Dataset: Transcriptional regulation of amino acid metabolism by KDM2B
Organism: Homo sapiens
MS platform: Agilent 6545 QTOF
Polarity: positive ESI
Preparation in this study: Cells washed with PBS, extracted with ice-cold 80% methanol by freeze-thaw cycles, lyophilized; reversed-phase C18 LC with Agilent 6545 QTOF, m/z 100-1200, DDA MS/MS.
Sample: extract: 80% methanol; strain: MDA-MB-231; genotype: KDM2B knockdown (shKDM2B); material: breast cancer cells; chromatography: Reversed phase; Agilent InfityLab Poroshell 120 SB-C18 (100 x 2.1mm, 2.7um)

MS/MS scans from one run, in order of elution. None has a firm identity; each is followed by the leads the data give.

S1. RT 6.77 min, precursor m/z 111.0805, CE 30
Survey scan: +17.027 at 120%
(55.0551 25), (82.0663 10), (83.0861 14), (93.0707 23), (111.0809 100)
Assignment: C7H11O+; most likely C7H10O as [M+H]+. No structure assigned.
Fragment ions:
m/z 111.0809 C7H11O+ (precursor)
m/z 93.0707 C7H9+
m/z 83.0861 C6H11+
m/z 55.0551 C4H7+

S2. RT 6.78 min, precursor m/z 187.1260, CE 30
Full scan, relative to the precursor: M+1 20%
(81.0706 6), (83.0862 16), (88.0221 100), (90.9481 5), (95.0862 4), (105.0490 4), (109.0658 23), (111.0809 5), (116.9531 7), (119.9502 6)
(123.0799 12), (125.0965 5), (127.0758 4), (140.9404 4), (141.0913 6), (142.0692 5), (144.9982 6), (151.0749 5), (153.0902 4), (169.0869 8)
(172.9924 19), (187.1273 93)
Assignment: C9H19N2S+; most likely C9H18N2S as [M+H]+. No structure assigned.
Ranked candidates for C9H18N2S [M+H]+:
3-cyclohexyl-1,1-dimethylthiourea, CN(C)C(=S)NC1CCCCC1 45%
not listed 55%
Fragment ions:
m/z 187.1273 C9H19N2S+ (precursor)
m/z 142.0692 C7H12NS+
m/z 95.0862 C7H11+
m/z 88.0221 C3H6NS+
m/z 83.0862 C6H11+
m/z 81.0706 C6H9+

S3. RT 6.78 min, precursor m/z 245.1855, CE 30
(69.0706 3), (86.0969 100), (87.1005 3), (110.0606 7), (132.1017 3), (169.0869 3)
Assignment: [M+H]+ of C12H24N2O3; a weak lead is H-Leu-Ile-OH, CCC(C)C(NC(=O)C(N)CC(C)C)C(=O)O or something close to it. Likely class: Carboxylic acids and derivatives.
Ranked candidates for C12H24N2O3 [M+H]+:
Isoleucylisoleucine, CCC(C)C(N)C(=O)NC(C(=O)O)C(C)CC 6%
Leucylleucine, CC(C)CC(N)C(=O)NC(CC(C)C)C(=O)O 5%
H-Leu-Ile-OH, CCC(C)C(NC(=O)C(N)CC(C)C)C(=O)O 5%
H-Ile-Leu-OH, CCC(C)C(N)C(=O)NC(CC(C)C)C(=O)O 4%
not listed 80%
Fragment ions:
m/z 110.0606 C6H8NO+
m/z 86.0969 C5H12N+
